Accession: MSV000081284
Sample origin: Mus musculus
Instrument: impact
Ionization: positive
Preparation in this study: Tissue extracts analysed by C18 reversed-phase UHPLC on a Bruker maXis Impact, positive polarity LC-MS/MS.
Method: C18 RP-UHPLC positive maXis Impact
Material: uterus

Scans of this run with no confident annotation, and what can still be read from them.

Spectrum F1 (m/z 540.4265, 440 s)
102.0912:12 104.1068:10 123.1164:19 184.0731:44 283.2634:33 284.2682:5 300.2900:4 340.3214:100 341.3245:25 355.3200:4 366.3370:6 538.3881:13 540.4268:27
Fragments with one fitting formula: 123.1164 C9H15+, 104.1068 C5H14NO+, 102.0912 C5H12NO+.

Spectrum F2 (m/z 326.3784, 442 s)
136.9299:2 186.2209:22[C12H28N+] 187.2267:3 326.3782:100[precursor]
[M]+ of C22H48N; probably Didecyl-dimethylammonium, CCCCCCCCCC[N+](C)(C)CCCCCCCCCC or a near isomer. Confidence 0.83.
Candidates for C22H48N [M]+, with the chance of each: Didecyl-dimethylammonium, CCCCCCCCCC[N+](C)(C)CCCCCCCCCC, p=83%; dimethyl-bis(8-methylnonyl)azanium, CC(C)CCCCCCC[N+](C)(C)CCCCCCCC(C)C, p=3%; other, p=14%

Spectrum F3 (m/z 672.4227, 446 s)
146.9821:4 184.0723:100 185.0755:4 489.3549:12 490.3567:3 613.3481:8[C30H55NaO9P+ (loss of C3H9N)] 614.3517:3 672.4206:10[precursor]
Tentative composition C33H64NNaO9P+. Confidence 0.63.

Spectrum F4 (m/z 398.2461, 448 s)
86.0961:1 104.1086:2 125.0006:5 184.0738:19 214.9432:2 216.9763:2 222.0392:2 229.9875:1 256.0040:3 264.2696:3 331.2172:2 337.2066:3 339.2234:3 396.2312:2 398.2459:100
Ranked ion formulas (unconfirmed): C21H37NO4P+ (35% of fragment height). Fragments with one fitting formula: 86.0961 C5H12N+.

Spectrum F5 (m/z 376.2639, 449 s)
86.0607:22[C4H8NO+] 117.0702:22[C9H9+] 119.0857:46[C9H11+] 120.0890:7 129.0685:3 131.0853:17[C10H11+] 133.0992:3 145.1003:100[C11H13+] 146.1056:8 157.1001:6[C12H13+] 159.1168:69[C12H15+] 160.1218:8 171.1154:5 185.1322:10[C14H17+] 249.1643:3 376.2642:13[precursor]
Ion C26H34NO+, likely [M+H]+ of C26H33NO; structure open. Confidence 0.88.

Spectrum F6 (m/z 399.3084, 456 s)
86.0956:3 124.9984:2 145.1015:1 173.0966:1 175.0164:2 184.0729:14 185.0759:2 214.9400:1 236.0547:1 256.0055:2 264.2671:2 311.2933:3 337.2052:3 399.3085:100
Fragments with one fitting formula: 145.1015 C11H13+, 86.0956 C5H12N+.

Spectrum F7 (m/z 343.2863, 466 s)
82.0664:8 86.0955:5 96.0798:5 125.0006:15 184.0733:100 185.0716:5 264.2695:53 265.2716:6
Ranked ion formulas (unconfirmed): C21H35N4+ (66% of fragment height). If C21H35N4+: fragments: 96.0798 C6H10N+, 86.0955 C5H12N+.

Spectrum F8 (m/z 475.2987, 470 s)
137.0477:3 147.1153:3 184.0720:18 251.0461:79[C12H12O4P+] 252.0507:14 269.0575:4 307.0453:3 307.1090:100[C16H20O4P+] 308.1130:20 363.1725:86[C20H28O4P+] 364.1742:18 365.1784:4 419.2417:8
Ion C28H44O4P+, likely [M+H]+ of C28H43O4P; structure open. Class: Organic phosphoric acids and derivatives. Confidence 0.89.
Candidates for C28H43O4P [M+H]+, with the chance of each: bis(2,4-ditert-butylphenyl) hydrogen phosphate, CC(C)(C)c1ccc(OP(=O)(O)Oc2ccc(C(C)(C)C)cc2C(C)(C)C)c(C(C)(C)C)c1, p=30%; bis(2,6-ditert-butylphenyl) hydrogen phosphate, CC(C)(C)c1cccc(C(C)(C)C)c1OP(=O)(O)Oc1c(C(C)(C)C)cccc1C(C)(C)C, p=7%; CC(C)(C)CC(C)(C)c1ccc(OP(=O)(O)Oc2ccc(C(C)(C)CC(C)(C)C)cc2)cc1, p=4%; bis(3,5-ditert-butylphenyl) hydrogen phosphate, CC(C)(C)c1cc(OP(=O)(O)Oc2cc(C(C)(C)C)cc(C(C)(C)C)c2)cc(C(C)(C)C)c1, p=3%; other, p=56%

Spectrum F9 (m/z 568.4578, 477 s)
102.0914:6[C5H12NO+] 123.1166:12[C9H15+] 124.1188:3 184.0749:3 311.2950:25[C20H39O2+] 312.2976:5 328.3218:3 368.3528:100[C23H46NO2+] 369.3562:25 370.3618:4 394.3666:6[C25H48NO2+] 568.4589:35[precursor]
Ion C33H62NO6+, likely [M+H]+ of C33H61NO6; structure open. Confidence 0.85.
Candidates for C33H61NO6 [M+H]+, with the chance of each: CCCCCCCCCCCCCCCCCC(=O)OCCN1C(C)(C)CC(OC(=O)CCC(=O)O)CC1(C)C (in silico), p=21%; other, p=79%

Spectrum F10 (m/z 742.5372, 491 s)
120.9660:4 146.9823:5 164.0081:9 184.0730:100 185.0762:4 203.1786:3 265.2495:5 306.2784:4 313.2748:5[C19H37O3+] 599.5071:13 600.5078:5 601.5193:67[C39H69O4+] 602.5212:32 603.5287:8 605.4942:4 703.4715:10 704.4748:4 740.5646:4
Composition C41H77NO8P+; not identified further. This scan alone may not settle the call. Confidence 0.97.

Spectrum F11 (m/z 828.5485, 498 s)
86.0967:4[C5H12N+] 146.9812:19[C2H5NaO4P+] 184.0730:100 185.0758:5 623.5045:5 645.4875:22 646.4896:12 649.5186:5 769.4810:19 770.4828:10 773.5131:4[C45H74O8P+ (loss of CH6NNa)] 828.5509:34[precursor]
Tentative composition C46H80NNaO8P+. Confidence 0.89.

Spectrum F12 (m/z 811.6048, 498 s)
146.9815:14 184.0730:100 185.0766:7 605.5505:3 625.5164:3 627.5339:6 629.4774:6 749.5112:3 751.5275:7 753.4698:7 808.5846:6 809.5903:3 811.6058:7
Probably PC 38:4, C46H84NO8P, as [M+H]+. What was isolated is the M+1 isotope of that ion. Confidence 0.80.

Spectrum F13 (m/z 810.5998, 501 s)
86.0966:5[C5H12N+] 146.9812:24 184.0729:100 185.0764:8 605.5516:5 625.5177:5 627.5329:8[C41H71O4+] 628.5358:3 629.4762:12 630.4786:5 749.5101:5 751.5261:9[C43H76O8P+ (loss of C3H9N)] 752.5300:4 753.4709:10 754.4729:4 807.5746:4 808.5844:10 810.6007:18[precursor]
Probably PC 38:4, C46H84NO8P, as [M+H]+. Confidence 0.82.

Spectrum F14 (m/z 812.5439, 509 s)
86.0967:3 146.9812:12 184.0729:100 185.0764:7 605.5516:3 627.5326:6[C41H71O4+] 629.4768:15 630.4796:6 751.5289:6[C43H76O8P+ (loss of CH3NO2)] 753.4717:14[C41H70O10P+ (loss of C3H9N)] 754.4741:6 810.6012:15 812.5443:12[precursor]
Composition C44H79NO10P+; not identified further. This scan alone may not settle the call. Confidence 0.92.

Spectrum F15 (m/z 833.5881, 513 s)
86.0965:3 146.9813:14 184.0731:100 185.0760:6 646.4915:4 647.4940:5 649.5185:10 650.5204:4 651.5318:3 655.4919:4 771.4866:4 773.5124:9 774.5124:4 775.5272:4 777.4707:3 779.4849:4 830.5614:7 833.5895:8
Tentatively the lipid PC 40:7 (C48H82NO8P, [M+H]+). What was isolated is the M+1 isotope of that ion. Confidence 0.70.

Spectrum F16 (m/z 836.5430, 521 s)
146.9815:12 184.0730:100 185.0759:8 649.5209:6 650.5222:6 651.5338:5 653.4785:17[C41H65O6+] 654.4801:8 773.5117:4[C45H74O8P+ (loss of CH5NO2)] 774.5160:5 775.5270:5[C45H76O8P+ (loss of CH3NO2)] 777.4702:16[C43H70O10P+ (loss of C3H9N)] 778.4754:7 779.4848:4[C43H72O10P+ (loss of C3H7N)] 832.5840:5 833.5905:12 834.5953:11 836.5428:13[precursor]
Probably PS 40:6, C46H78NO10P, as [M+H]+. This scan alone may not settle the call. Confidence 0.79.

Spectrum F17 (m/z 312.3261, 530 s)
88.0753:15[C4H10NO+] 242.2875:3 312.3268:100[precursor]
Ion C20H42NO+, likely [M+H]+ of C20H41NO; structure open. Confidence 0.99.
Candidates for C20H41NO [M+H]+, with the chance of each: N-hexadecylbutanamide, CCCCCCCCCCCCCCCCNC(=O)CCC, p=14%; N-hexadecyl-2-methylpropanamide, CCCCCCCCCCCCCCCCNC(=O)C(C)C, p=5%; other, p=81%

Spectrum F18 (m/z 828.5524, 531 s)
86.0965:9[C5H12N+] 146.9813:40[C2H5NaO4P+] 184.0730:100 185.0769:6 627.5364:7 645.4863:14 646.4925:7 647.5027:21 648.5106:7 649.5169:29 650.5187:9 769.4794:13[C43H71NaO8P+ (loss of C3H9N)] 770.4842:7 771.4935:17[C43H73NaO8P+ (loss of C3H7N)] 772.4997:7 773.5132:25[C45H74O8P+ (loss of CH6NNa)] 774.5163:7 828.5555:16[precursor]
Tentative composition C46H80NNaO8P+. Class: Glycerophospholipids. Confidence 0.54.

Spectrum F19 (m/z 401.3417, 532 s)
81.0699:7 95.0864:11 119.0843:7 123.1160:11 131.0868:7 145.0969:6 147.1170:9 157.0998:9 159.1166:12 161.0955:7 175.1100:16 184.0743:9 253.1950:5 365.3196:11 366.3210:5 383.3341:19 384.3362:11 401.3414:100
Mass differences fit 2 H2O to 365.3196. Fragments with one fitting formula: 159.1166 C12H15+, 147.1170 C11H15+, 145.0969 C6H13N2O2+, 123.1160 C9H15+, 81.0699 C6H9+.

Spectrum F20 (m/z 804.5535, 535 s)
86.0966:10[C5H12N+] 146.9814:54[C2H5NaO4P+] 164.9917:4 184.0728:39 313.2736:8[C19H37O3+] 489.2384:5[C25H39NaO6P+] 599.5047:19 600.5078:9 621.4869:92 622.4901:41 623.4938:9 745.4800:73[C41H71NaO8P+ (loss of C3H9N)] 746.4837:35 747.4858:9 804.5536:100[precursor]
Tentatively the lipid PC 36:4 (C44H80NO8P, [M+Na]+). Confidence 0.61.

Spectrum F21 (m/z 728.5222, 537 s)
86.0964:11[C5H12N+] 146.9814:98[C2H5NaO4P+] 164.9922:7[C2H7NaO5P+] 184.0729:100 185.0758:3 211.2048:5[C14H27O+] 413.2074:4[C19H35NaO6P+] 441.2360:3 523.4737:36 524.4768:15 545.4559:43 546.4575:15 669.4496:49 670.4512:20 671.4556:4 728.5223:69[precursor]
Tentative composition C38H76NNaO8P+. Class: Glycerophospholipids. Confidence 0.75.

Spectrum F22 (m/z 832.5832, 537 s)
86.0966:17[C5H12N+] 146.9815:100 184.0731:50 625.5219:14 627.5363:13 647.5026:79 648.5060:33 649.5170:67 650.5201:26 651.5298:10[C36H76O7P+] 771.4962:65 772.4997:31 773.5116:54[C45H74O8P+ (loss of C3H9N)] 774.5135:27 775.5260:12[C45H76O8P+ (loss of C3H7N)] 777.4700:9 830.5695:89 832.5850:84[precursor]
Tentative composition C48H83NO8P+. This scan alone may not settle the call. Confidence 0.71.

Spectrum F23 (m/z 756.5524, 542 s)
86.0969:6[C5H12N+] 146.9813:47 184.0730:100 185.0773:4 549.4888:10[C35H65O4+] 550.4942:4 551.5049:9 552.5087:4 571.4709:14[C37H63O4+] 572.4754:5 573.4874:11[C37H65O4+] 574.4893:5 695.4649:14 696.4677:7 697.4794:14[C39H70O8P+ (loss of C3H9N)] 698.4816:6 754.5389:23 756.5531:23[precursor]
Ion C42H79NO8P+, likely [M+H]+ of C42H78NO8P; structure open. Confidence 0.87.

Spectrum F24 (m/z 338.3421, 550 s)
69.0704:43[C5H9+] 81.0707:44 83.0857:82[C6H11+] 95.0852:58[C7H11+] 97.0646:42[C6H9O+] 97.1006:100[C7H13+] 100.0759:67[C5H10NO+] 107.0857:38[C8H11+] 109.1006:43[C8H13+] 111.0801:44[C7H11O+] 111.1163:40[C8H15+] 114.0908:62[C6H12NO+] 121.1007:59[C9H13+] 135.1164:78[C10H15+] 139.1119:45[C9H15O+] 149.1323:67[C11H17+] 303.3046:41[C22H39+ (loss of H2O + NH3)] 338.3431:84[precursor]
Ion C22H44NO+, likely [M+H]+ of C22H43NO; structure open. Confidence 0.96.

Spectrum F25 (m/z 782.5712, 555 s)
86.0966:3 146.9816:17 184.0731:100 185.0764:6 575.5048:3 577.5193:3 597.4866:6 599.5025:5[C39H67O4+] 721.4814:6 723.4951:5[C41H72O8P+ (loss of C3H9N)] 780.5538:9 782.5704:16[precursor]
Tentative composition C44H81NO8P+. Confidence 0.70.
